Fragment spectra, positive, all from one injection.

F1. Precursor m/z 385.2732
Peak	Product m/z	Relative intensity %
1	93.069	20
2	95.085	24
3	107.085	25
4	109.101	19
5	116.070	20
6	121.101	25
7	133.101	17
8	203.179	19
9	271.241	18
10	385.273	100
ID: Low-mass fragments fit 121.101 C9H13+, 116.070 C5H10NO2+, 109.101 C8H13+, 107.085 C8H11+, 95.085 C7H11+, 93.069 C7H9+. It comes off at 11.5 min.

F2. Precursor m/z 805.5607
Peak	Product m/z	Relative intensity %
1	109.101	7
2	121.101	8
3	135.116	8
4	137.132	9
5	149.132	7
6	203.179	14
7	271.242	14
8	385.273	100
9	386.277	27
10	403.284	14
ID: Low-mass fragments fit 121.101 C9H13+, 109.101 C8H13+. It comes off at 11.5 min.

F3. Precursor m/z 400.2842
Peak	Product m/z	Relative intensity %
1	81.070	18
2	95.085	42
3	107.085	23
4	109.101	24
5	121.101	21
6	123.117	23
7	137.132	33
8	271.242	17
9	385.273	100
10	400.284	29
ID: Ion formula C25H38NO3+; adduct and structure open. Likely class: Prenol lipids. It comes off at 11.6 min.
Fragment ions: 81.070 C6H9+; 95.085 C7H11+; 107.085 C8H11+; 109.101 C8H13+; 121.101 C9H13+; 123.117 C9H15+; 271.242 C20H31+; 400.284 precursor

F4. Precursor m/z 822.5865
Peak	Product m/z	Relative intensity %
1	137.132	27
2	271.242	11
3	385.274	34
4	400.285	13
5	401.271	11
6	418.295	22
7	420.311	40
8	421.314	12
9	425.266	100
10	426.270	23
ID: Not annotated. It comes off at 11.7 min.

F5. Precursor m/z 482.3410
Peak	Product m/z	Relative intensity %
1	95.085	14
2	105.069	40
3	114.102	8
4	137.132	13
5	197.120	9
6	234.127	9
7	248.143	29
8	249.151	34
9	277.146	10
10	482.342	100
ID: Low-mass fragments fit 105.069 C8H9+, 95.085 C7H11+. It comes off at 11.7 min.

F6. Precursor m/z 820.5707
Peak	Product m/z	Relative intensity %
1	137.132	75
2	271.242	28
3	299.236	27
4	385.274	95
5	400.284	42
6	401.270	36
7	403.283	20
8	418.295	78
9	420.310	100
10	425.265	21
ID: No annotation. It comes off at 11.7 min.

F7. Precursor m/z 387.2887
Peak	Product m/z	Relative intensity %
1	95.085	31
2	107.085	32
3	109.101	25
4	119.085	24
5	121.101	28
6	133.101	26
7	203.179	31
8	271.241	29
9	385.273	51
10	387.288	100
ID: Ion formula C25H39O3+; adduct and structure open. It comes off at 11.8 min.
Fragment ions: 95.085 C7H11+; 107.085 C8H11+; 109.101 C8H13+; 119.085 C9H11+; 121.101 C9H13+; 133.101 C10H13+; 203.179 C15H23+; 271.241 C20H31+; 387.288 precursor

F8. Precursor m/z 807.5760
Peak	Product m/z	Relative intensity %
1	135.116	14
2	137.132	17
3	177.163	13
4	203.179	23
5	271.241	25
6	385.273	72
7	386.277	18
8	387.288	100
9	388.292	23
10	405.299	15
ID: Low-mass fragments fit 135.116 C10H15+. It comes off at 11.8 min.

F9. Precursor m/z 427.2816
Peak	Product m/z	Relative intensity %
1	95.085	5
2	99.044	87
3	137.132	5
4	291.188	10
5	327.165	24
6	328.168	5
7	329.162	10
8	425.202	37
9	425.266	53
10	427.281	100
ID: Ion formula C25H40NaO4+; adduct and structure open. This ion alone may not settle the call. It comes off at 11.8 min.

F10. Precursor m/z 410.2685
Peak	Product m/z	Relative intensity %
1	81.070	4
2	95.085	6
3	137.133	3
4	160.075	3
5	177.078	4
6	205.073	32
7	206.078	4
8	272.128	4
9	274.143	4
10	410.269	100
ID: Tentative formulas, best first: C26H36NO3+ 0.76. Top candidate: [M+H]+ of C26H35NO3. Under C26H36NO3+: fragment formulas: 274.143 C16H20NO3+, 272.128 C16H18NO3+, 160.075 C10H10NO+, 95.085 C7H11+, 81.070 C6H9+. It comes off at 11.8 min.

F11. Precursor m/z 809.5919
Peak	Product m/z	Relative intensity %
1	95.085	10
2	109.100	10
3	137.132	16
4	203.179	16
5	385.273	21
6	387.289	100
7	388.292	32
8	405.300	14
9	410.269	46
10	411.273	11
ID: Best ion formula, uncertain: C50H81O8+. It comes off at 11.9 min.
Fragment ions: 95.085 C7H11+; 109.100 C8H13+; 203.179 C15H23+; 385.273 C25H37O3+; 387.289 C25H39O3+; 405.300 C25H41O4+

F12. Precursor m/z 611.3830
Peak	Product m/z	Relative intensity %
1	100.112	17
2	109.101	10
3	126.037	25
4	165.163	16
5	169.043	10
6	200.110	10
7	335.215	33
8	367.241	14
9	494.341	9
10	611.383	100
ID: Likely CCCC(CCC(C)C1OC(=O)C(C)NC(=O)C(C(C)CC)N(C)C(=O)C2(C)CSC(=N2)C(C)NC(=O)C1(C)C)OC or a close isomer (C31H54N4O6S, [M+H]+). Likely class: Peptidomimetics. It comes off at 11.9 min.
Structure candidates for C31H54N4O6S [M+H]+, most likely first: CCCC(CCC(C)C1OC(=O)C(C)NC(=O)C(C(C)CC)N(C)C(=O)C2(C)CSC(=N2)C(C)NC(=O)C1(C)C)OC: 0.75; other: 0.25
Fragment ions: 100.112 C6H14N+; 109.101 C8H13+; 126.037 C6H8NS+; 165.163 C12H21+; 169.043 C7H9N2OS+; 200.110 C10H18NOS+; 367.241 C20H35N2O2S+; 611.383 precursor

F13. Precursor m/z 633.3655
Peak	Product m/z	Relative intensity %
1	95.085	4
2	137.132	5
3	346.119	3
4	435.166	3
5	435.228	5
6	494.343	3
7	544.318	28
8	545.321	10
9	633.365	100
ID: Best ion formula, uncertain: C31H54N4NaO6S+. It comes off at 11.9 min.
Structure candidates for C31H54N4O6S [M+Na]+, most likely first: CCCC(CCC(C)C1OC(=O)C(C)NC(=O)C(C(C)CC)N(C)C(=O)C2(C)CSC(=N2)C(C)NC(=O)C1(C)C)OC: 0.37; other: 0.63
Fragment ions: 95.085 C7H11+; 435.166 C18H28N4NaO5S+; 633.365 precursor

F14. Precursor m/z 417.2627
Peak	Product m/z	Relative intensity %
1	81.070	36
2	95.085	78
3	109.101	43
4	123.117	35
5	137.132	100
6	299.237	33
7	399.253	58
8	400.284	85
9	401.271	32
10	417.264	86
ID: Likely formula C25H36O5 ([M+H]+, ion C25H37O5+). It comes off at 12.0 min.
Structure candidates for C25H36O5 [M+H]+, most likely first: manoalide, CC(=CCCC1=CCC(C2=CC(=O)OC2O)OC1O)CCC1=C(C)CCCC1(C)C: 0.17; CC(=CCCC(C=O)=CCC(O)C1=CC(=O)OC1O)CCC1=C(C)CCCC1(C)C: 0.03; other: 0.80
Fragment ions: 81.070 C6H9+; 95.085 C7H11+; 109.101 C8H13+; 123.117 C9H15+; 299.237 C21H31O+; 399.253 C25H35O4+; 417.264 precursor

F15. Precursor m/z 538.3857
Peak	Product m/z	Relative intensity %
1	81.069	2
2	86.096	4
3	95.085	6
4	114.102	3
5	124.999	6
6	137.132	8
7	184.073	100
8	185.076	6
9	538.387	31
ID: Likely formula C27H56NO7P ([M+H]+, ion C27H57NO7P+). Likely class: Glycerophospholipids. This scan alone may not settle the call. It comes off at 12.1 min.
Fragment ions: 86.096 C5H12N+; 95.085 C7H11+; 124.999 C2H6O4P+; 184.073 C5H15NO4P+; 538.387 precursor

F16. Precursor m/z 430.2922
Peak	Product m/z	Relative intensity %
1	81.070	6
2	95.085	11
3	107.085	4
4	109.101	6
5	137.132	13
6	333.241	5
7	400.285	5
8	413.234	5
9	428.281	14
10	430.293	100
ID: Best ion formula, uncertain: C24H41NNaO4+. It comes off at 12.2 min.
Fragment ions: 81.070 C6H9+; 95.085 C7H11+; 107.085 C8H11+; 109.101 C8H13+; 430.293 precursor

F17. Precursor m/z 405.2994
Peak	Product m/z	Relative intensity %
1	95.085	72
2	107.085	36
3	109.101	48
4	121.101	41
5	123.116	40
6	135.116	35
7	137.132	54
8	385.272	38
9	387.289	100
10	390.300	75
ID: Likely formula C25H40O4 ([M+H]+, ion C25H41O4+). Likely class: Prenol lipids. It comes off at 12.3 min.
Fragment ions: 95.085 C7H11+; 107.085 C8H11+; 109.101 C8H13+; 121.101 C9H13+; 123.116 C9H15+; 135.116 C10H15+; 387.289 C25H39O3+

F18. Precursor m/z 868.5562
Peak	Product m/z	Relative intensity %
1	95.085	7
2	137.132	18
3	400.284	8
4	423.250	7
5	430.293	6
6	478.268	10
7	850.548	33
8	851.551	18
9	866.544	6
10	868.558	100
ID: Mass differences fit H2O to 850.548. It comes off at 12.3 min.

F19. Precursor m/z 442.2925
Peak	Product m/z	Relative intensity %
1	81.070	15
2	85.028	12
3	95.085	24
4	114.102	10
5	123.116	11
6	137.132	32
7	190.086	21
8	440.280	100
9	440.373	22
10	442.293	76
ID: Best ion formula, uncertain: C25H41NNaO4+. This ion alone may not settle the call. It comes off at 12.4 min.

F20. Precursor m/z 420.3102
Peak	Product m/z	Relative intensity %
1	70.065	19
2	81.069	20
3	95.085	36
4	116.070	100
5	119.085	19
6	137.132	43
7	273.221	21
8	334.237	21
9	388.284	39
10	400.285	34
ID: Likely formula C25H41NO4 ([M+H]+, ion C25H42NO4+). It comes off at 12.4 min.
Fragment ions: 70.065 C4H8N+; 81.069 C6H9+; 95.085 C7H11+; 116.070 C5H10NO2+; 119.085 C9H11+; 273.221 C19H29O+; 334.237 C20H32NO3+; 388.284 C24H38NO3+

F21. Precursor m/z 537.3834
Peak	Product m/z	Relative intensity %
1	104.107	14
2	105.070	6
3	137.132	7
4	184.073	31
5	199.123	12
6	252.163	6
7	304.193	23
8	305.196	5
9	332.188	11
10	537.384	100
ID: Low-mass fragments fit 105.070 C8H9+, 104.107 C5H14NO+. Often a marker: 104.107 (choline); isomers are possible. It comes off at 12.4 min.

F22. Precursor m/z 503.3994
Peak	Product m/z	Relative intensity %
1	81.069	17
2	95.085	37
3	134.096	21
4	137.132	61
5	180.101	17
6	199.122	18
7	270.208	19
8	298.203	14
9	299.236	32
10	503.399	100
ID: Low-mass fragments fit 134.096 C9H12N+, 95.085 C7H11+, 81.069 C6H9+. It comes off at 12.5 min.

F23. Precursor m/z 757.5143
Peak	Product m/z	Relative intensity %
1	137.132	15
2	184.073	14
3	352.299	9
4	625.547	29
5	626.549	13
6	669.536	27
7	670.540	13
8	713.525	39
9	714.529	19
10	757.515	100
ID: Mass differences fit CO2 to 713.525. It comes off at 12.6 min.

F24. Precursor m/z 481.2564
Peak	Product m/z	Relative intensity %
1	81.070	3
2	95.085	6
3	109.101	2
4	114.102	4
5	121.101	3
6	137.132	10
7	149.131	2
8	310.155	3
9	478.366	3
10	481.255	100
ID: Likely formula C27H38O6 ([M+Na]+, ion C27H38NaO6+). This ion alone may not settle the call. It comes off at 12.7 min.
Fragment ions: 81.070 C6H9+; 95.085 C7H11+; 109.101 C8H13+; 121.101 C9H13+; 149.131 C11H17+; 481.255 precursor

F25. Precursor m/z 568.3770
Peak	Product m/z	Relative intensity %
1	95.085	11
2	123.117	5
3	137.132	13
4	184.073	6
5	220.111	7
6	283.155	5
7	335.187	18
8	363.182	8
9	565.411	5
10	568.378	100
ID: Low-mass fragments fit 123.117 C9H15+. It comes off at 12.8 min.

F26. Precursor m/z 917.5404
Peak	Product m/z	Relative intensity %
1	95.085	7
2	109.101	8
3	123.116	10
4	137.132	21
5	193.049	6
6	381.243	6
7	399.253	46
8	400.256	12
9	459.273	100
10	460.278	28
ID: The ion at 459.273 would be the monomer if this is a proton-bound dimer. Low-mass fragments fit 123.116 C9H15+, 109.101 C8H13+, 95.085 C7H11+. It comes off at 12.8 min.

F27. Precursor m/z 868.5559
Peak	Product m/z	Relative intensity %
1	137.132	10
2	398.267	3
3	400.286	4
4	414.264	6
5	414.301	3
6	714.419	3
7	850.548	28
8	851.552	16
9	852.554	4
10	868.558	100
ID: Mass differences fit H2O to 850.548. It comes off at 12.9 min.

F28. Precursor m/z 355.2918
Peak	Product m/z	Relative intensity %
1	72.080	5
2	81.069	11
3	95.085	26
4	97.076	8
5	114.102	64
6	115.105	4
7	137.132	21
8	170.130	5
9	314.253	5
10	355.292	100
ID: Low-mass fragments fit 97.076 C5H9N2+, 95.085 C7H11+, 81.069 C6H9+, 72.080 C4H10N+. It comes off at 12.9 min.

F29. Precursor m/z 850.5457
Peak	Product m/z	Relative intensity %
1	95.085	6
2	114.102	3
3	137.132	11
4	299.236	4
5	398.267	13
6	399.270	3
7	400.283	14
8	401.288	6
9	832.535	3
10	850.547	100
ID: Mass differences fit H2O to 832.535. Low-mass fragments fit 114.102 C5H12N3+. It comes off at 12.9 min.

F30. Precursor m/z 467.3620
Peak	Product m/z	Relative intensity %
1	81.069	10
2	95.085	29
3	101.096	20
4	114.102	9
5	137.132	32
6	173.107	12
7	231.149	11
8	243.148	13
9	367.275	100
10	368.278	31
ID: Low-mass fragments fit 95.085 C7H11+, 81.069 C6H9+. It comes off at 12.9 min.

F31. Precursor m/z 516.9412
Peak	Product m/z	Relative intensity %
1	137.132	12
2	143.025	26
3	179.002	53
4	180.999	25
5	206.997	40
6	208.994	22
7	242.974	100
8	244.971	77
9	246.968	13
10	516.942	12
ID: Not annotated. It comes off at 12.9 min.

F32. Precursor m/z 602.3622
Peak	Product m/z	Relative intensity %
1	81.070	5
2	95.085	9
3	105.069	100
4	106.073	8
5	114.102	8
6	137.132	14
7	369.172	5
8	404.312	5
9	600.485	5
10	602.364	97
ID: Low-mass fragments fit 105.069 C8H9+, 81.070 C6H9+. It comes off at 13.1 min.

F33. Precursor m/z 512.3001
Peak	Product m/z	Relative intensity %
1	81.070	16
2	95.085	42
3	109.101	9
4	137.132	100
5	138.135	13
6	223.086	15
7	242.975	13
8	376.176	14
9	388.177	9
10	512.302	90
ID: Low-mass fragments fit 109.101 C8H13+, 95.085 C7H11+, 81.070 C6H9+. Tentative formulas, best first: C27H46NO6S+ 0.21. It comes off at 13.1 min.

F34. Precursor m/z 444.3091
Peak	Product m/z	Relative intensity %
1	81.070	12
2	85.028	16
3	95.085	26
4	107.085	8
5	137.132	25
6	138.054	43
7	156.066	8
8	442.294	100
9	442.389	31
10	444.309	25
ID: Low-mass fragments fit 107.085 C8H11+, 95.085 C7H11+, 85.028 C4H5O2+, 81.070 C6H9+. It comes off at 13.1 min.

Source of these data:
Sample origin: Dictyonella (sponge)
Method: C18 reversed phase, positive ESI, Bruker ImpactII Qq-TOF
Material: frozen sponge tissue
Extract: dichloromethane-methanol (1:1)
Setting: Solomon Islands
Project: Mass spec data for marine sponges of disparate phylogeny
